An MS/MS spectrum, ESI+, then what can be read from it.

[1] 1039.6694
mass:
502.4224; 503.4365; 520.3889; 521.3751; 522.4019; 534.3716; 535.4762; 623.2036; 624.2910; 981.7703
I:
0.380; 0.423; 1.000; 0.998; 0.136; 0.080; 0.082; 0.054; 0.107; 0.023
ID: Tentative composition C52H101N2O14P2+. Another ion of the same compound would help confirm this. Much of the strong signal is not assigned to this ion. tR 4982 s. Collision energy 35.

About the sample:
Listed for the study as a whole: Petroselinum crispum, blank sample
Acquired on: LTQ-FT (Thermo Fisher Scientific)
Run details: organism: Petroselinum crispum; treatment: cultivation shelf grown; cultivar: Paramount; tissue: shoot
Data set: LC-MS analysis of parsley
